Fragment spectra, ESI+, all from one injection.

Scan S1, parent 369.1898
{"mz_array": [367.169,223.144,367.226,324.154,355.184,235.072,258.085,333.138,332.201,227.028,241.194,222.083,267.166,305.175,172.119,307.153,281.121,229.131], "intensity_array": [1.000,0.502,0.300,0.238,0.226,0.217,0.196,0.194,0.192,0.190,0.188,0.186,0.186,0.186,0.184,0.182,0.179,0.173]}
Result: Precursor loses CH2O2 + H2O to 305.175. No formula scored well. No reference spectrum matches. Observed at 3.3 min.

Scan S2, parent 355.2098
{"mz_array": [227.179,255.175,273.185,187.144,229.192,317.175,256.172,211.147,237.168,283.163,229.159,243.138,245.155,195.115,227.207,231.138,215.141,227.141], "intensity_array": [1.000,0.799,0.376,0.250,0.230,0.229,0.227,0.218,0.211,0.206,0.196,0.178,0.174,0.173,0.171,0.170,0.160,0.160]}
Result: Best ion formula, uncertain: C19H31O6+. This scan alone may not settle the call. Observed at 3.8 min.

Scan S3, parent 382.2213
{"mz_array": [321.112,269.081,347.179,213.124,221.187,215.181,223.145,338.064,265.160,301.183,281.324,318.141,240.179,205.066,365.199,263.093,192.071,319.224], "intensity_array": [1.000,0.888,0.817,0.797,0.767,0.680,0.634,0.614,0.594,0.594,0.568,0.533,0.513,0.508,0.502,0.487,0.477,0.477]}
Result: Best ion formula, uncertain: C20H32NO6+. Some main peaks are unassigned, so the spectrum may be mixed. Observed at 4.5 min.

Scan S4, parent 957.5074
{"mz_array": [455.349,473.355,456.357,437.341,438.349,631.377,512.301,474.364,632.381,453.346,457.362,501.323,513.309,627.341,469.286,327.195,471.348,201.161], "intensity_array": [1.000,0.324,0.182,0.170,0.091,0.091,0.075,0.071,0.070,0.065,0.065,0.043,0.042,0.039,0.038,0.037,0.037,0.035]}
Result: Best ion formula, uncertain: C48H77O19+. The call may need more than this one scan. Observed at 4.6 min.

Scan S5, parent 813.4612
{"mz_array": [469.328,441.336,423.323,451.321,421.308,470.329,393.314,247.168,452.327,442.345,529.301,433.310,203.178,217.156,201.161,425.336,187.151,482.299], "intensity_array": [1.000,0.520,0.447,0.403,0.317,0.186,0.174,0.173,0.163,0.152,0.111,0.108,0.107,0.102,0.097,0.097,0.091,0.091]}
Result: Likely formula C42H68O15 ([M+H]+, ion C42H69O15+). Class: Prenol lipids. Confidence 0.76. Observed at 4.7 min.
Assigned peaks: 247.168: C16H23O2+; 393.314: C28H41O+; 421.308: C29H41O2+; 423.323: C29H43O2+; 433.310: C30H41O2+; 441.336: C29H45O3+; 442.345: C29H46O3+•; 451.321: C30H43O3+; 452.327: C30H44O3+•; 529.301: C27H45O10+

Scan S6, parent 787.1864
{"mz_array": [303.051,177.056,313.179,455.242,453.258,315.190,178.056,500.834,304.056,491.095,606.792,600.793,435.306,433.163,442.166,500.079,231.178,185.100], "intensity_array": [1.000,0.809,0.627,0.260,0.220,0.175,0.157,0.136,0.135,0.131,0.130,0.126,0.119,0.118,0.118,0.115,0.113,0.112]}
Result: Best ion formula, uncertain: C40H35O17+. Observed at 4.9 min.

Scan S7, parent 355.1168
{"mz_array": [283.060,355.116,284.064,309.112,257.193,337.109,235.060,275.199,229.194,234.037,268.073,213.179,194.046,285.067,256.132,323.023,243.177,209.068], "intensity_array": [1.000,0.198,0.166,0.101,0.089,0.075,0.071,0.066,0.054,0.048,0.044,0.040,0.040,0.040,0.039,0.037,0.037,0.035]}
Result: Likely formula C20H18O6 ([M+H]+, ion C20H19O6+). Confidence 0.79. Observed at 4.9 min.
Structure candidates for C20H18O6 [M+H]+, most likely first: erythrinin c, CC(C)(O)C1Cc2c(cc3occ(-c4ccc(O)cc4)c(=O)c3c2O)O1 13%; other 87%
Assigned peaks: 235.060: C12H11O5+ loss of C8H8O; 283.060: C16H11O5+ loss of C4H8O; 309.112: C19H17O4+ loss of CH2O2; 355.116: C20H19O6+ (precursor)

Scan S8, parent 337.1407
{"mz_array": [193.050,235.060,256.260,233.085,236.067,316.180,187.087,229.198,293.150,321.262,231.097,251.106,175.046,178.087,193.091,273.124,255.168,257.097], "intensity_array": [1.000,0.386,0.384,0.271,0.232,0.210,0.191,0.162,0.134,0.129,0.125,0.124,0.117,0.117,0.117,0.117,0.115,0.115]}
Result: Best ion formula, uncertain: C19H22NaO4+. Some main peaks are unassigned, so the spectrum may be mixed. Observed at 5.0 min.

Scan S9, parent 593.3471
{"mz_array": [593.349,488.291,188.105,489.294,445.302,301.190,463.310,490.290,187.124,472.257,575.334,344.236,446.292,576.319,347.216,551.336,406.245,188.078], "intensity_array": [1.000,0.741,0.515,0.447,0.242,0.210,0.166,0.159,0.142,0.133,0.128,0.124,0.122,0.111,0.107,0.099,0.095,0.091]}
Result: Precursor loses NH3 to 576.319, C2H2O to 551.336. No formula scored well. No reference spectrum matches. Observed at 5.1 min.

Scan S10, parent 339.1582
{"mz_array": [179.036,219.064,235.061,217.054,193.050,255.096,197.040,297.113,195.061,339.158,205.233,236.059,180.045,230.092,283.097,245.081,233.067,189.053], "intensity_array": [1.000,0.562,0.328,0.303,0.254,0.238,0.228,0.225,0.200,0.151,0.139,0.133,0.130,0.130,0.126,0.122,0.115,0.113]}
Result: Best ion formula, uncertain: C21H23O4+. Some main peaks are unassigned, so the spectrum may be mixed. Observed at 5.7 min.

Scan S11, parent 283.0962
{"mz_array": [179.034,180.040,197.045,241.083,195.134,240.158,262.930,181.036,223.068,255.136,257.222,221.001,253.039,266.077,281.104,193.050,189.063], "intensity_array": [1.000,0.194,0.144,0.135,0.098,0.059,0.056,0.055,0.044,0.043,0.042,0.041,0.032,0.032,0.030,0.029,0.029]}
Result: Best ion formula, uncertain: C17H15O4+. May be an in-source fragment. Confidence 0.63. Observed at 5.9 min.
Assigned peaks: 179.034: C9H7O4+ loss of C8H8

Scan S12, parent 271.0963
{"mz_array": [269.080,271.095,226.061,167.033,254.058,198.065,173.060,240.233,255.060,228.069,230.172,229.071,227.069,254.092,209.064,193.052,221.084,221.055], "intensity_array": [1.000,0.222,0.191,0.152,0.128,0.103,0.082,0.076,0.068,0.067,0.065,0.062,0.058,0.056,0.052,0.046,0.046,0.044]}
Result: Best ion formula, uncertain: C16H15O4+. Observed at 6.2 min.

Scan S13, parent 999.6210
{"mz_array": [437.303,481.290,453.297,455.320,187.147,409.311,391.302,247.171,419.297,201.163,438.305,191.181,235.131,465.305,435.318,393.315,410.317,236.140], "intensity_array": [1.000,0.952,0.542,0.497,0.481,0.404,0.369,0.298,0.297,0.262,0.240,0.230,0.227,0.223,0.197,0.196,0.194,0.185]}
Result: No formula scored well. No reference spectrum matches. Observed at 6.4 min.

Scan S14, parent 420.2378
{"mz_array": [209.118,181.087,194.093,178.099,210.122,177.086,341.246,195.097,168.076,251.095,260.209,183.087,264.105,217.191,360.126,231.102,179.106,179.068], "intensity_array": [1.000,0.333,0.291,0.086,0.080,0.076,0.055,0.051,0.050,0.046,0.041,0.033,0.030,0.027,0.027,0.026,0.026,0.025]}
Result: Best ion formula, uncertain: C23H34NO6+. Another ion of the same compound would help confirm this. Confidence 0.78. Observed at 6.7 min.
Assigned peaks: 181.087: C10H13O3+; 209.118: C12H17O3+

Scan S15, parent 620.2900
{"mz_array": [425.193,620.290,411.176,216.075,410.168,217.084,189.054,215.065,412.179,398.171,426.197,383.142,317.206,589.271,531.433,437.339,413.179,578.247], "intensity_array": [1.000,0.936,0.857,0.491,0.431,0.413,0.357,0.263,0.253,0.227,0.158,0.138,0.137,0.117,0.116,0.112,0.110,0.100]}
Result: Best ion formula, uncertain: C34H44NaO9+. The selected precursor is its M+1 isotope peak. Confidence 0.65. Observed at 7.6 min.

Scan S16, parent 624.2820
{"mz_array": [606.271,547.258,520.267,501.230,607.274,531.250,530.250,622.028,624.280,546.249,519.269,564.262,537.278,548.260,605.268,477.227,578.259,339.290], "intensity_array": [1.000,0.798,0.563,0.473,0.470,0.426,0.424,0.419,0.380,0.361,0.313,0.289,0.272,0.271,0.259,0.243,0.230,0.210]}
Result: Precursor loses H2O to 606.271, C2H4O2 to 564.262. Tentative formulas, best first: C34H41F2N3O4P+, score 0.50. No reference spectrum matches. Observed at 7.7 min.

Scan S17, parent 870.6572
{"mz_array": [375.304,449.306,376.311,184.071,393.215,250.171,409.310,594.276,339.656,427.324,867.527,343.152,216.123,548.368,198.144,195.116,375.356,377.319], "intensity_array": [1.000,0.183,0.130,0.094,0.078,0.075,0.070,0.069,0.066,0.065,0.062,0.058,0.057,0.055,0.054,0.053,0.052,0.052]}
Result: Best ion formula, uncertain: C56H88NO6+. Another ion of the same compound would help confirm this. Confidence 0.77. Observed at 8.8 min.
Assigned peaks: 195.116: C15H15+; 216.123: C10H18NO4+; 375.304: C28H39+; 376.311: C28H40+•; 377.319: C28H41+; 409.310: C28H41O2+; 449.306: C30H41O3+

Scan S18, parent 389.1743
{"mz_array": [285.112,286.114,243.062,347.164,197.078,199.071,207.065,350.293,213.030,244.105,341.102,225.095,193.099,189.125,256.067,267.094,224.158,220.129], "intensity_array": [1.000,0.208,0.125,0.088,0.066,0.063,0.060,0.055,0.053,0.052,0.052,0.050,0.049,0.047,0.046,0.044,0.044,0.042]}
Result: Best ion formula, uncertain: C25H25O4+. Confidence 0.54. Observed at 8.8 min.
Assigned peaks: 207.065: C11H11O4+ loss of C14H14; 285.112: C17H17O4+ loss of C8H8; 347.164: C23H23O3+ loss of C2H2O

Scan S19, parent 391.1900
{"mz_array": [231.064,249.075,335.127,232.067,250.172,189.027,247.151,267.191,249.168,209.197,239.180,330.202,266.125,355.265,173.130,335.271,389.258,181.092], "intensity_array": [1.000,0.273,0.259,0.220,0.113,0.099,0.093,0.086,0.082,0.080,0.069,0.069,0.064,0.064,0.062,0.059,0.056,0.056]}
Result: Best ion formula, uncertain: C25H27O4+. Confidence 0.59. Observed at 9.0 min.
Assigned peaks: 231.064: C13H11O4+ loss of C12H16; 239.180: C18H23+ loss of C7H4O4; 250.172: C19H22+•; 335.127: C21H19O4+ loss of C4H8

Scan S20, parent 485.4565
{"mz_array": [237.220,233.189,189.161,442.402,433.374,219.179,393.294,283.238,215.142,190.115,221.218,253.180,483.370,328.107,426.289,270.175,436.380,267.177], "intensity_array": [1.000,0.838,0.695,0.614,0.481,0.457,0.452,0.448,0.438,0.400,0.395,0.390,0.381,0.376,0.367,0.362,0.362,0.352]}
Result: Best ion formula, uncertain: C30H61O4+. Observed at 9.5 min.

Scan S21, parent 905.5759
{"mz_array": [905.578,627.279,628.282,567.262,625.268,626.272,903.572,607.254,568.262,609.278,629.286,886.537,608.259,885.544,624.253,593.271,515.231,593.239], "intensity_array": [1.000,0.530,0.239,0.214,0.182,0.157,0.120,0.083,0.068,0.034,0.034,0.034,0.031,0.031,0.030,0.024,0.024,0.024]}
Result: Best ion formula, uncertain: C55H77N4O7+. Class: Tetrapyrroles and derivatives. Confidence 0.54. Observed at 10.7 min.
Structure candidates for C55H76N4O7 [M+H]+, most likely first: CCC1c2cc3[nH]c4c(c3C)C(=O)C(O)(C(=O)OC)c4c3nc(cc4[nH]c(cc(n2)C1C)c(C(C)=O)c4C)C(C)C3CCC(=O)OCC=C(C)CCCC(C)CCCC(C)CCCC(C)C 13%; C=Cc1c2[nH]c(c1C)C=C1NC(C3=c4[nH]c(c(C)c4C(=O)C3C(=O)OC)=Cc3[nH]c(c(=CO)c3CC)=C2O)C(CCC(=O)OCC=C(C)CCCC(C)CCCC(C)CCCC(C)C)C1C 9%; other 78%
Assigned peaks: 515.231: C34H31N2O3+; 567.262: C33H35N4O5+; 593.239: C34H33N4O6+; 607.254: C35H35N4O6+; 625.268: C35H37N4O7+; 626.272: C35H38N4O7+•; 627.279: C35H39N4O7+

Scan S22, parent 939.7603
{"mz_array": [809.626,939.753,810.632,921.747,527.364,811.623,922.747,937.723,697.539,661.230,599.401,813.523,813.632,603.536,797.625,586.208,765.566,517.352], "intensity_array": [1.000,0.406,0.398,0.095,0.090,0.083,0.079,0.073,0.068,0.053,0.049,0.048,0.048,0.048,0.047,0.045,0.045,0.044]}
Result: Best ion formula, uncertain: C57H104NaO8+. Observed at 12.1 min.
Assigned peaks: 517.352: C31H49O6+; 603.536: C39H71O4+; 697.539: C42H74NaO6+; 797.625: C48H86NaO7+ loss of C9H18O; 809.626: C49H86NaO7+ loss of C8H18O; 921.747: C57H102NaO7+ loss of H2O; 939.753: C57H104NaO8+ (precursor)

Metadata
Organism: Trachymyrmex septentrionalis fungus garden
MS platform: maXis
Sample metadata: method: C18 reversed phase, ESI, maXis Q-TOF; extract: dichloromethane/methanol; material: fungus garden
Dataset: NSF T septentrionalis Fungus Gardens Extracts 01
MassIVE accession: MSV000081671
